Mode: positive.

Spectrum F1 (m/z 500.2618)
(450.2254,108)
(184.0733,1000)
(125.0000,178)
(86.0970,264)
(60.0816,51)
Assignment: Formula candidates: C21H43NO10P+ 0.56; C26H39NNaO7+ 0.39. Under C21H43NO10P+: assigned ions: 450.2254 C20H37NO8P+, 184.0733 C5H15NO4P+, 125.0000 C2H6O4P+. CE 27.5.

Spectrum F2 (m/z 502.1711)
(291.0649,1000) = C18H11O4+
(273.0545,203)
(245.0597,321) = C17H9O2+
(91.0547,55) = C7H7+
(85.0290,88) = C4H5O2+
Assignment: Ion formula probably C25H28NO10+. CE 27.5.

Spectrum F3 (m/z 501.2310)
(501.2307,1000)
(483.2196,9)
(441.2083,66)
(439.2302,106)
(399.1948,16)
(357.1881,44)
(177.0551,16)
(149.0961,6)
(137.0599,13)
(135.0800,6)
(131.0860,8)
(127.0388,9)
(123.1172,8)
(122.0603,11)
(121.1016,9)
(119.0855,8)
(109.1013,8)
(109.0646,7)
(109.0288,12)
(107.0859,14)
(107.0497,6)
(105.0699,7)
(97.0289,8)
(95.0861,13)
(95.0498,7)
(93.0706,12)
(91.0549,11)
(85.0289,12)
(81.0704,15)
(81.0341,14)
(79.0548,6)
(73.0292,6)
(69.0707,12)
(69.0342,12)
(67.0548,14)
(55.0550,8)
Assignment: Formula candidates: C19H37N2O13+ 0.23. By mass alone: 149.0961 C10H13O+, 131.0860 C10H11+, 123.1172 C9H15+, 122.0603 C7H8NO+, 121.1016 C9H13+, 119.0855 C9H11+, 109.1013 C8H13+, 109.0288 C6H5O2+, 107.0859 C8H11+, 107.0497 C7H7O+, 105.0699 C8H9+, 97.0289 C5H5O2+, 95.0861 C7H11+, 95.0498 C6H7O+, 93.0706 C7H9+, 91.0549 C7H7+, 85.0289 C4H5O2+, 81.0704 C6H9+, 81.0341 C5H5O+, 79.0548 C6H7+, 73.0292 C3H5O2+, 69.0342 C4H5O+, 67.0548 C5H7+. CE 27.5.

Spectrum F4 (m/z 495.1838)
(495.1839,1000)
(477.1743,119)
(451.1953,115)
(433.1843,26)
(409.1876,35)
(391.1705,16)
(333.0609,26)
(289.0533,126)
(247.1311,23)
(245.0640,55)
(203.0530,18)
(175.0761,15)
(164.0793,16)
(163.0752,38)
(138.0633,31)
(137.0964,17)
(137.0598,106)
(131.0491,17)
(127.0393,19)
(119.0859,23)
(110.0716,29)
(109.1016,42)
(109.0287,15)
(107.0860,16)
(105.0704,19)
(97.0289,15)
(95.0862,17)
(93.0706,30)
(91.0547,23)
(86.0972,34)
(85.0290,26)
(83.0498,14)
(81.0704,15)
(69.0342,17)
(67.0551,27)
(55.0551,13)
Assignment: Formula candidates: C20H27N6O9+ 0.11. Neutral losses: H2O to 477.1743, CO2 to 451.1953. By mass alone: 137.0964 C9H13O+, 127.0393 C6H7O3+, 119.0859 C9H11+, 110.0716 C5H8N3+, 109.1016 C8H13+, 109.0287 C6H5O2+, 107.0860 C8H11+, 105.0704 C8H9+, 97.0289 C5H5O2+, 95.0862 C7H11+, 93.0706 C7H9+, 91.0547 C7H7+, 86.0972 C5H12N+, 85.0290 C4H5O2+, 83.0498 C5H7O+, 81.0704 C6H9+, 69.0342 C4H5O+. CE 27.5.

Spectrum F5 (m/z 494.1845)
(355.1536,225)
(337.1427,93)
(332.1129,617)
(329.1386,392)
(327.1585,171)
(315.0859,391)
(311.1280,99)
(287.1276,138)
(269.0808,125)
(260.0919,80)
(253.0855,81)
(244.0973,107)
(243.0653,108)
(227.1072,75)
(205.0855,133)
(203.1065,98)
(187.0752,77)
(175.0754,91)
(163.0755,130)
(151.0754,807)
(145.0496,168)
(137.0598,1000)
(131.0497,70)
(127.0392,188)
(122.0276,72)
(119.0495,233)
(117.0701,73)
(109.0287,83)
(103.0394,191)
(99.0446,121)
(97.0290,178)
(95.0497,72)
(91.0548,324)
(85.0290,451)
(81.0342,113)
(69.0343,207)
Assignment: By mass alone: 127.0392 C6H7O3+, 117.0701 C9H9+, 109.0287 C6H5O2+, 103.0394 C4H7O3+, 99.0446 C5H7O2+, 97.0290 C5H5O2+, 95.0497 C6H7O+, 91.0548 C7H7+, 85.0290 C4H5O2+, 81.0342 C5H5O+, 69.0343 C4H5O+. CE 27.5.

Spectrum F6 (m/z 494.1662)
(494.1657,823) = C23H28NO11+ precursor
(406.0269,48)
(332.1124,647)
(315.0882,253) = C17H15O6+ (loss of C6H13NO5)
(288.1259,37)
(286.1074,388) = C16H16NO4+
(271.0988,50)
(269.0815,104) = C16H13O4+
(260.0920,664) = C14H14NO4+
(244.0973,533) = C14H14NO3+
(243.0652,1000) = C14H11O4+
(227.0705,89) = C14H11O3+
(225.0550,85) = C14H9O3+
(215.0702,237) = C13H11O3+
(213.0554,193) = C13H9O3+
(197.0598,56) = C13H9O2+
(187.0757,102) = C12H11O2+
(182.0708,38)
(166.0515,36)
(151.0389,42) = C8H7O3+
(145.0498,72) = C6H9O4+
(137.0598,253) = C8H9O2+
(135.0680,83)
(127.0391,127) = C6H7O3+
(123.0445,50) = C7H7O2+
(109.0292,61) = C6H5O2+
(97.0292,202) = C5H5O2+
(91.0549,92) = C7H7+
(85.0291,434) = C4H5O2+
(81.0342,105) = C5H5O+
(69.0343,149) = C4H5O+
(66.8915,32)
(61.0292,64) = C2H5O2+
Assignment: Ion formula probably C23H28NO11+. CE 27.5.

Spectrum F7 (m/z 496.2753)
(416.2430,31)
(163.0601,105) = C6H11O5+
(145.0495,234) = C6H9O4+
(137.1325,240) = C10H17+
(127.0391,117) = C6H7O3+
(109.0287,36)
(97.0289,104) = C5H5O2+
(95.0860,165) = C7H11+
(85.0290,403) = C4H5O2+
(81.0705,1000) = C6H9+
(79.0549,76) = C6H7+
(69.0343,62) = C4H5O+
(67.0551,39)
Assignment: Tentatively Jasminoside N, CC(C)=CCCC(C)=CCOC1OC(COC2OC(CO)C(O)C(O)C2O)C(O)C(O)C1O or a related isomer (C22H38O11, [M+NH4]+). CE 27.5.
Structure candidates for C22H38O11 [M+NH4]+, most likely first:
- Jasminoside N, CC(C)=CCCC(C)=CCOC1OC(COC2OC(CO)C(O)C(O)C2O)C(O)C(O)C1O: 0.12
- C=CC(C)(CCC=C(C)C)OC1OC(CO)C(OC2OC(CO)C(O)C(O)C2O)C(O)C1O: 0.09
- CC(C)=CCCC(C)=CCOC1OC(CO)C(OC2OC(CO)C(O)C(O)C2O)C(O)C1O: 0.06
- C=CC(C)(CCC=C(C)C)OC1OC(COC2OC(CO)C(O)C(O)C2O)C(O)C(O)C1O (in silico): 0.03
- none of these: 0.70

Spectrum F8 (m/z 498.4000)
(498.4028,39) = C25H56NO8+ precursor
(481.3735,289) = C25H53O8+ (loss of NH3)
(327.2013,151) = C14H31O8+ (loss of C11H25N)
(287.2579,84)
(283.1740,37)
(243.2321,139) = C15H31O2+
(239.1495,37)
(221.1387,42) = C10H21O5+
(199.2058,42) = C13H27O+
(177.1123,229) = C8H17O4+
(155.1800,48) = C11H23+
(133.0861,551) = C6H13O3+
(130.0864,47)
(117.0914,50) = C6H13O2+
(107.0708,36)
(99.1173,42) = C7H15+
(97.1019,34)
(89.0603,1000) = C4H9O2+
(87.0447,43) = C4H7O2+
(85.1019,238) = C6H13+
(73.0656,54) = C4H9O+
(71.0864,255) = C5H11+
(57.0708,367) = C4H9+
Assignment: Tentatively CCCCCCCCCCCOCCOCCOCCOCCOCCOCCOCCO or a related isomer (C25H52O8, [M+NH4]+). CE 27.5.
Structure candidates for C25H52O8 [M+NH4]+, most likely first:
- CCCCCCCCCCCOCCOCCOCCOCCOCCOCCOCCO: 0.54
- none of these: 0.46

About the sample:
Species named by the depositors: Musa balbisiana
Instrument: Q Exactive
Title: Reference metabolome of Musa balbisiana, several tissues, redundant spectra removed
